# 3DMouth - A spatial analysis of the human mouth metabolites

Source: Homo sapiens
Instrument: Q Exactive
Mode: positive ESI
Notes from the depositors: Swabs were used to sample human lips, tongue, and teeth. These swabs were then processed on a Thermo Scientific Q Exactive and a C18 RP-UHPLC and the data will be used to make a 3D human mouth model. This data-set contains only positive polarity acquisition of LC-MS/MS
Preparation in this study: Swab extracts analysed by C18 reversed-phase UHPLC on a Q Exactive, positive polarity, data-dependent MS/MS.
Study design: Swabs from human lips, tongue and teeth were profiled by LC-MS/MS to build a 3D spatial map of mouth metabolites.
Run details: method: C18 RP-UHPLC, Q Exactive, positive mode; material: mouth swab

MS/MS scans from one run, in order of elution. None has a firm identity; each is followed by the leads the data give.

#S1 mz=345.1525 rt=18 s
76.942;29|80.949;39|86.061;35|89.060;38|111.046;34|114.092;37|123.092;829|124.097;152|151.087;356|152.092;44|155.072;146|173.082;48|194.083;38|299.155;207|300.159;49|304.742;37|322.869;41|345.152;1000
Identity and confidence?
Composition C14H26NaO8+; not identified further. This ion alone may not settle the call. Some main peaks are unassigned, so the spectrum may be mixed.

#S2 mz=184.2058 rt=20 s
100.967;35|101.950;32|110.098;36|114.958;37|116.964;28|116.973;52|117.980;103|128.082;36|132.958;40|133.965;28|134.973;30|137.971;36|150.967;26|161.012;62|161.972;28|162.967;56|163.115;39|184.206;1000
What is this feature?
Tentative composition C12H26N+. This scan alone may not settle the call.

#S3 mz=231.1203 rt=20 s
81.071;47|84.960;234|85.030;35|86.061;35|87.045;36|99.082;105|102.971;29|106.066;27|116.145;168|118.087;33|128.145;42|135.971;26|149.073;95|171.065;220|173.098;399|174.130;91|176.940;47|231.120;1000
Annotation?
Tentative composition C9H20NaO5+. This scan alone may not settle the call.

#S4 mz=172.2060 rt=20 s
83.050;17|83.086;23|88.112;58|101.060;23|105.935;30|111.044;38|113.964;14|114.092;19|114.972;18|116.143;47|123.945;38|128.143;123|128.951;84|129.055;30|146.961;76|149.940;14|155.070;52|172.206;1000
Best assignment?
Tentative composition C11H26N+.

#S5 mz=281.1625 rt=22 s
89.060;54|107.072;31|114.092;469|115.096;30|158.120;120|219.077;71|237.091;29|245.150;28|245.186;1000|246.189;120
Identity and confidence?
Losses from the precursor: HCl to 245.186. Low-mass fragments fit 89.060 C4H9O2+. No confident formula. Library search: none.

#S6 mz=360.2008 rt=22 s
79.106;51|85.030;305 (C4H5O2+)|101.874;59|102.092;826 (C5H12NO+)|118.087;553 (C5H12NO2+)|122.061;139 (C7H8NO+)|123.119;256|127.040;250 (C6H7O3+)|139.087;158|145.051;125 (C6H9O4+)|163.061;66 (C6H11O5+)|260.092;100|260.113;475 (C11H18NO6+)|315.151;108|360.202;1000 (C17H30NO7+ precursor)
Identity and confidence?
Tentative composition C17H30NO7+.

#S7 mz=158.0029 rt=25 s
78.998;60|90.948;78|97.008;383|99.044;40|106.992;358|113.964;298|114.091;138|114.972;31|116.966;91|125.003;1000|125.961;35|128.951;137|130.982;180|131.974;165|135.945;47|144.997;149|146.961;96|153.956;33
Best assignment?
Likely inorganic or metal-containing ion.

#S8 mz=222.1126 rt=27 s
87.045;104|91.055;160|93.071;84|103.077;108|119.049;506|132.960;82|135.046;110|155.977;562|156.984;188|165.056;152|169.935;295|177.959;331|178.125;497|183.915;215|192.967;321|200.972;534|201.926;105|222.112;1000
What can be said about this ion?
Tentative composition C12H16NO3+. This scan alone may not settle the call.

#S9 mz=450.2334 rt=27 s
111.046;97 (C6H7O2+)|129.056;25|155.070;1000 (C8H11O3+)|156.075;66|173.081;249 (C8H13O4+)|217.107;204 (C10H17O5+)|251.265;21|261.137;32|287.819;21|291.199;21|389.187;82|433.206;815 (C20H33O10+)|434.209;179
Identity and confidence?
[M+NH4]+ of C20H32O10, probably 1,4,7,14,17,20-hexaoxacyclohexacosane-8,13,21,26-tetrone, O=C1CCCCC(=O)OCCOCCOC(=O)CCCCC(=O)OCCOCCO1. Likely class: Carboxylic acids and derivatives.
Candidates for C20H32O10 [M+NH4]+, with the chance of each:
1,4,7,14,17,20-hexaoxacyclohexacosane-8,13,21,26-tetrone, O=C1CCCCC(=O)OCCOCCOC(=O)CCCCC(=O)OCCOCCO1 (0.73)
something else (0.27)

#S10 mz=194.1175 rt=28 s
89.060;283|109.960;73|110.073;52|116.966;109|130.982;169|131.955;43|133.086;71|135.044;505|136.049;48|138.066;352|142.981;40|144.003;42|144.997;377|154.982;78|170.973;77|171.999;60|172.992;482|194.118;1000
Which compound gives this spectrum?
Tentative composition C11H16NO2+.

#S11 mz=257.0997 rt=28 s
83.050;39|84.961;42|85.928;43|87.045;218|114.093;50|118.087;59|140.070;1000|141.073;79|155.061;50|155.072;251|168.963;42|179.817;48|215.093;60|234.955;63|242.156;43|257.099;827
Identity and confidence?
Composition C10H18NaO6+; not identified further. This ion alone may not settle the call. Some main peaks are unassigned, so the spectrum may be mixed.

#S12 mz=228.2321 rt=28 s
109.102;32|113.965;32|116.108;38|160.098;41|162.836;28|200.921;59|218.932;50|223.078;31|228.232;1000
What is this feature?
Tentative composition C14H30NO+.

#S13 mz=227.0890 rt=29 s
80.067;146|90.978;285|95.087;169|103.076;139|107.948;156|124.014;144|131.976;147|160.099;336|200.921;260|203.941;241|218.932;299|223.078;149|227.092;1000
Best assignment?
Likely inorganic or metal-containing ion. This scan alone may not settle the call.

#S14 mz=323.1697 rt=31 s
83.050;21|87.045;20|89.061;30|111.044;257 (C6H7O2+)|129.056;73 (C6H9O3+)|140.070;77|155.072;447 (C8H11O3+)|156.075;35|173.081;479 (C8H13O4+)|174.087;64|199.100;90|217.107;1000 (C10H17O5+ (*C(=O)CCCCC(=O)OCCOCCO))|218.114;122|261.137;73
Which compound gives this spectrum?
[M+H]+ of C14H26O8, probably bis[2-(2-hydroxyethoxy)ethyl] hexanedioate, O=C(CCCCC(=O)OCCOCCO)OCCOCCO. Likely class: Fatty Acyls.
Candidates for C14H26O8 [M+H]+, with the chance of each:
bis[2-(2-hydroxyethoxy)ethyl] hexanedioate, O=C(CCCCC(=O)OCCOCCO)OCCOCCO (0.74)
something else (0.26)

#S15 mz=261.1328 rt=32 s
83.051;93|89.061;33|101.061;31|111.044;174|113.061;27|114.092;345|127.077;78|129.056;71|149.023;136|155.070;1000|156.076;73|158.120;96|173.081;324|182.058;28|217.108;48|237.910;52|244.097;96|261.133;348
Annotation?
Likely magnesium adduct ion: MgC12H19N3O2+.
